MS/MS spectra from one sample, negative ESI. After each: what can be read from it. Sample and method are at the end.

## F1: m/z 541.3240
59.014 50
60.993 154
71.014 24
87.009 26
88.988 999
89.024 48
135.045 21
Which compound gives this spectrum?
Tentative formulas, best first: C26H45N4O8- (79% of fragment height). CE 27.5.

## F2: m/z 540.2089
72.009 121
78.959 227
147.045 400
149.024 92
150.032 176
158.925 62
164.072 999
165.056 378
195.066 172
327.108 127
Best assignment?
Small ions: 72.009 C2H2NO2-. CE 27.5.

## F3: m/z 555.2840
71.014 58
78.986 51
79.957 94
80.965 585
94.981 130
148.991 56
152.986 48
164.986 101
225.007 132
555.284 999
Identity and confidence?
Tentatively the lipid SQMG 16:0 (C25H48O11S, [M-H]-). (p = 0.62). CE 27.5.
Peaks:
- m/z 71.014 C3H3O2-
- m/z 78.986 CH3O2S-
- m/z 80.965 HO3S-
- m/z 94.981 CH3O3S-
- m/z 148.991 C4H5O4S-
- m/z 152.986 C3H5O5S-
- m/z 164.986 C4H5O5S-
- m/z 225.007 C6H9O7S-
- m/z 555.284 C25H47O11S- (precursor)

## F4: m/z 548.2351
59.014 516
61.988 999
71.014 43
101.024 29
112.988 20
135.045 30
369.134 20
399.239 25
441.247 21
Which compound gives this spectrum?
Best ion formula, uncertain: C24H38NO13-. (p = 0.57). CE 27.5.
Peaks:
- m/z 59.014 C2H3O2-
- m/z 71.014 C3H3O2-

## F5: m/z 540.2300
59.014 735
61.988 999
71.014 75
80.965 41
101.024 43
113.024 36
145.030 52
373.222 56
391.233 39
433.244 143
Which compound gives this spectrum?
Small ions: 71.014 C3H3O2-, 59.014 C2H3O2-. CE 27.5.

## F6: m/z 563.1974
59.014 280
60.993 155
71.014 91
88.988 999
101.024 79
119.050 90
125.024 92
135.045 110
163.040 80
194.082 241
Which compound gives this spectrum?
Best ion formula, uncertain: C24H35O15-. (p = 0.51). CE 27.5.
Peaks:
- m/z 59.014 C2H3O2-
- m/z 60.993 CHO3-
- m/z 71.014 C3H3O2-
- m/z 88.988 C2HO4-
- m/z 101.024 C4H5O3-
- m/z 119.050 C8H7O-
- m/z 125.024 C6H5O3-
- m/z 135.045 C8H7O2-
- m/z 163.040 C9H7O3-

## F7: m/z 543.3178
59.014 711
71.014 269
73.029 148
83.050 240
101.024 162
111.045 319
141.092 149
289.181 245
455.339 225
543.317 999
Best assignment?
Best ion formula, uncertain: C28H47O10-. (p = 0.63). CE 27.5.
Peaks:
- m/z 59.014 C2H3O2-
- m/z 71.014 C3H3O2-
- m/z 73.029 C3H5O2-
- m/z 83.050 C5H7O-
- m/z 101.024 C4H5O3-
- m/z 111.045 C6H7O2-
- m/z 141.092 C8H13O2-
- m/z 455.339 C26H47O6-
- m/z 543.317 C28H47O10- (precursor)

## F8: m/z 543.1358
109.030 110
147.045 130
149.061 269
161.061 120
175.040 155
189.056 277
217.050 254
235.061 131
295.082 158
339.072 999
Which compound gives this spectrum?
Best ion formula, uncertain: C23H27O15-. (p = 0.83). CE 27.5.
Peaks:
- m/z 109.030 C6H5O2-
- m/z 147.045 C9H7O2-
- m/z 149.061 C9H9O2-
- m/z 161.061 C10H9O2-
- m/z 175.040 C10H7O3-
- m/z 189.056 C11H9O3-
- m/z 217.050 C12H9O4-
- m/z 235.061 C12H11O5-
- m/z 295.082 C14H15O7-

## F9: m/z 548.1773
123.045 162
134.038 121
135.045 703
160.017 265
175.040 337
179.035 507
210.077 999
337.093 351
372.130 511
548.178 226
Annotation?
Small ions: 123.045 C7H7O2-. CE 27.5.

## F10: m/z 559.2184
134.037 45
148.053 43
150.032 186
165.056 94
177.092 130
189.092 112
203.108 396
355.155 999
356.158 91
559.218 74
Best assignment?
Likely formula C29H36O11 ([M-H]-, ion C29H35O11-). CE 27.5.

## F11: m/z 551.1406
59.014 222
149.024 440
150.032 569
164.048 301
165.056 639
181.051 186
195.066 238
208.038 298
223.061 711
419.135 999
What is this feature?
Likely formula C25H28O14 ([M-H]-, ion C25H27O14-). (p = 0.96). CE 27.5.
Peaks:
- m/z 59.014 C2H3O2-
- m/z 149.024 C8H5O3-
- m/z 150.032 C8H6O3-•
- m/z 164.048 C9H8O3-•
- m/z 165.056 C9H9O3-
- m/z 181.051 C9H9O4-
- m/z 195.066 C10H11O4-
- m/z 208.038 C10H8O5-•
- m/z 223.061 C11H11O5-

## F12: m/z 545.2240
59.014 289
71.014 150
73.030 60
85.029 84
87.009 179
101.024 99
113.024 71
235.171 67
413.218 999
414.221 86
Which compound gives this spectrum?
Likely formula C25H38O13 ([M-H]-, ion C25H37O13-). CE 27.5.

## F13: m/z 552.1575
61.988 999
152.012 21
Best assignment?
Tentative formulas, best first: C32H27NO6P- (100% of fragment height). CE 27.5.

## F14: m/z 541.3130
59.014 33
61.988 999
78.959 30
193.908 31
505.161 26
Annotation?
Tentative formulas, best first: C27H45N2O9- (61% of fragment height). CE 27.5.

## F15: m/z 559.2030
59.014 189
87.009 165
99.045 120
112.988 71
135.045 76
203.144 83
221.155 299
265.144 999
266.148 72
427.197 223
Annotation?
Best ion formula, uncertain: C25H35O14-. (p = 0.81). CE 27.5.
Peaks:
- m/z 59.014 C2H3O2-
- m/z 87.009 C3H3O3-
- m/z 99.045 C5H7O2-
- m/z 112.988 C4HO4-
- m/z 135.045 C8H7O2-
- m/z 203.144 C14H19O-
- m/z 221.155 C14H21O2-
- m/z 265.144 C15H21O4-

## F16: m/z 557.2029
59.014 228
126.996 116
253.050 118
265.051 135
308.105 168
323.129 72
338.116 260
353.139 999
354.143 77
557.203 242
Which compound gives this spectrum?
Likely formula C29H34O11 ([M-H]-, ion C29H33O11-). CE 27.5.

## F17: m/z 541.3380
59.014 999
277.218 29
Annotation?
Best ion formula, uncertain: C29H49O9-. (p = 0.53). CE 27.5.
Peaks:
- m/z 59.014 C2H3O2-

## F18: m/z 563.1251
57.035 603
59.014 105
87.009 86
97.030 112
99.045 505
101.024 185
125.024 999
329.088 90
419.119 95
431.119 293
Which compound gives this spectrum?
Small ions: 125.024 C6H5O3-, 101.024 C4H5O3-, 99.045 C5H7O2-, 97.030 C5H5O2-, 87.009 C3H3O3-, 59.014 C2H3O2-, 57.035 C3H5O-. CE 27.5.

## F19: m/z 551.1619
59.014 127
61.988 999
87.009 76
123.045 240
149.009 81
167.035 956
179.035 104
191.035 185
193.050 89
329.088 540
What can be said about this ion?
Ion formula C22H31O16-; adduct and structure open. (p = 0.99). CE 27.5.
Peaks:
- m/z 59.014 C2H3O2-
- m/z 87.009 C3H3O3-
- m/z 123.045 C7H7O2-
- m/z 149.009 C4H5O6-
- m/z 167.035 C8H7O4-
- m/z 179.035 C9H7O4-
- m/z 191.035 C10H7O4-
- m/z 193.050 C10H9O4-

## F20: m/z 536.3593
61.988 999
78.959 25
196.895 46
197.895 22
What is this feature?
Best ion formula, uncertain: C30H50NO7-. (p = 0.84). CE 27.5.

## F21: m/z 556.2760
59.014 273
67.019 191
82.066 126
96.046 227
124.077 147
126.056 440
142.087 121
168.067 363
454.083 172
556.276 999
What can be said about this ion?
Tentative formulas, best first: C27H42NO11- (87% of fragment height). Assuming C27H42NO11-: main product ions: 168.067 C8H10NO3-, 142.087 C7H12NO2-, 126.056 C6H8NO2-, 124.077 C7H10NO-, 96.046 C5H6NO-, 82.066 C5H8N-, 67.019 C4H3O-, 59.014 C2H3O2-. CE 27.5.

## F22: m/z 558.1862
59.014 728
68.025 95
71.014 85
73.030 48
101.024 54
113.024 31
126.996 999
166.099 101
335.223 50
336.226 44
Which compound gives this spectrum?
Small ions: 101.024 C4H5O3-, 71.014 C3H3O2-, 68.025 C2H2N3-, 59.014 C2H3O2-. CE 27.5.

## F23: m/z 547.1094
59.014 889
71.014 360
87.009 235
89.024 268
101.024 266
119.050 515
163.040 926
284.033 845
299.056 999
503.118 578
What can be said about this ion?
Best ion formula, uncertain: C25H23O14-. (p = 0.84). CE 27.5.
Peaks:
- m/z 59.014 C2H3O2-
- m/z 71.014 C3H3O2-
- m/z 87.009 C3H3O3-
- m/z 89.024 C3H5O3-
- m/z 101.024 C4H5O3-
- m/z 119.050 C8H7O-
- m/z 163.040 C9H7O3-
- m/z 284.033 C15H8O6-•
- m/z 299.056 C16H11O6-

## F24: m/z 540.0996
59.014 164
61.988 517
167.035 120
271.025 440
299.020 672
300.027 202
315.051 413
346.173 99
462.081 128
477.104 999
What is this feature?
Small ions: 59.014 C2H3O2-. CE 27.5.

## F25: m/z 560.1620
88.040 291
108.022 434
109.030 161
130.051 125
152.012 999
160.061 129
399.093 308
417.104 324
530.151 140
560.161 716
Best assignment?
Small ions: 130.051 C5H8NO3-, 109.030 C6H5O2-, 88.040 C3H6NO2-. Tentative formulas, best first: C36H22N3O4- (89% of fragment height). CE 27.5.

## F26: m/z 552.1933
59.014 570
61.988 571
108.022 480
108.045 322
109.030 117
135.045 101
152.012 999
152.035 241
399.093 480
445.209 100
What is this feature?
Small ions: 109.030 C6H5O2-, 108.045 C6H6NO-, 59.014 C2H3O2-. CE 27.5.

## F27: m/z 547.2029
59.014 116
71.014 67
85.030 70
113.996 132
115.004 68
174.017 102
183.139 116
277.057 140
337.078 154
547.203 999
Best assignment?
Ion formula C24H35O14-; adduct and structure open. (p = 0.96). CE 27.5.
Peaks:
- m/z 59.014 C2H3O2-
- m/z 71.014 C3H3O2-
- m/z 85.030 C4H5O2-
- m/z 113.996 C4H2O4-•
- m/z 115.004 C4H3O4-
- m/z 174.017 C6H6O6-•
- m/z 183.139 C11H19O2-
- m/z 277.057 C10H13O9-
- m/z 547.203 C24H35O14- (precursor)

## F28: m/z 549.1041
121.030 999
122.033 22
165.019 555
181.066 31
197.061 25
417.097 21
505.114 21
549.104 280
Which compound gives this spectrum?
Tentatively O=C(O)c1ccc(C(=O)OCCOC(=O)c2ccc(C(=O)OCCOC(=O)c3ccc(C(=O)O)cc3)cc2)cc1 or a related isomer (C28H22O12, [M-H]-). (p = 0.50). CE 27.5.
Ranked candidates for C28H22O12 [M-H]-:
- O=C(O)c1ccc(C(=O)OCCOC(=O)c2ccc(C(=O)OCCOC(=O)c3ccc(C(=O)O)cc3)cc2)cc1 (0.38)
- other (0.62)
Peaks:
- m/z 121.030 C7H5O2-
- m/z 165.019 C8H5O4-
- m/z 549.104 C28H21O12- (precursor)

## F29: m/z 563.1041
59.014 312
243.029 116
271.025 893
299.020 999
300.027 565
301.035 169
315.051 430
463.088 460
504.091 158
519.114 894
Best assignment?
[M-H]- of C25H24O15; probably Isorhamnetin 3-(6''-malonylglucoside), COc1cc(-c2oc3cc(O)cc(O)c3c(=O)c2OC2OC(COC(=O)CC(=O)O)C(O)C(O)C2O)ccc1O or a near isomer. Likely class: Flavonoids. (p = 0.86). CE 27.5.
Ranked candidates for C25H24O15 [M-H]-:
- Isorhamnetin 3-(6''-malonylglucoside), COc1cc(-c2oc3cc(O)cc(O)c3c(=O)c2OC2OC(COC(=O)CC(=O)O)C(O)C(O)C2O)ccc1O (0.30)
- other (0.70)
Peaks:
- m/z 59.014 C2H3O2-
- m/z 315.051 C16H11O7-
- m/z 504.091 C23H20O13-•
- m/z 519.114 C24H23O13-

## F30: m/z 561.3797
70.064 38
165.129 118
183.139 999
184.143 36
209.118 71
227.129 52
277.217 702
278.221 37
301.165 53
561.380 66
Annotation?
Best ion formula, uncertain: C33H53O7-. CE 27.5.
Peaks:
- m/z 165.129 C11H17O-
- m/z 183.139 C11H19O2-
- m/z 209.118 C12H17O3-
- m/z 227.129 C12H19O4-
- m/z 277.217 C18H29O2-
- m/z 561.380 C33H53O7- (precursor)

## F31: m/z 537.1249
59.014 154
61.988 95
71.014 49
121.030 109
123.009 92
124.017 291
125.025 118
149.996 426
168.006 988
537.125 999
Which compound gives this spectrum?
Likely formula C24H26O14 ([M-H]-, ion C24H25O14-). (p = 0.87). CE 27.5.
Peaks:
- m/z 59.014 C2H3O2-
- m/z 71.014 C3H3O2-
- m/z 121.030 C7H5O2-
- m/z 124.017 C6H4O3-•
- m/z 125.025 C6H5O3-
- m/z 168.006 C7H4O5-•
- m/z 537.125 C24H25O14- (precursor)

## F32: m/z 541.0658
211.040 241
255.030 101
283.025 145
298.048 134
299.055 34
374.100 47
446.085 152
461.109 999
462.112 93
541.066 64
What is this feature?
Likely formula C22H22O14S ([M-H]-, ion C22H21O14S-). CE 27.5.

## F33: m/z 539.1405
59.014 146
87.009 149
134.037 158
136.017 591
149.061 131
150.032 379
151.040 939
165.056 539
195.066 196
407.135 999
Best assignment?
Likely formula C24H28O14 ([M-H]-, ion C24H27O14-). (p = 0.97). CE 27.5.
Peaks:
- m/z 59.014 C2H3O2-
- m/z 87.009 C3H3O3-
- m/z 134.037 C8H6O2-•
- m/z 136.017 C7H4O3-•
- m/z 149.061 C9H9O2-
- m/z 150.032 C8H6O3-•
- m/z 151.040 C8H7O3-
- m/z 165.056 C9H9O3-
- m/z 195.066 C10H11O4-

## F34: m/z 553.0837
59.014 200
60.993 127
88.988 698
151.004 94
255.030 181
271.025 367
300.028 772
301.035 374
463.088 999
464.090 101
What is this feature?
Likely formula C23H22O16 ([M-H]-, ion C23H21O16-). (p = 0.72). CE 27.5.
Peaks:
- m/z 59.014 C2H3O2-
- m/z 60.993 CHO3-
- m/z 88.988 C2HO4-
- m/z 300.028 C15H8O7-•

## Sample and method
Study organism: Pterocarpus macrocarpus
Mass spectrometer: Q Exactive
Project: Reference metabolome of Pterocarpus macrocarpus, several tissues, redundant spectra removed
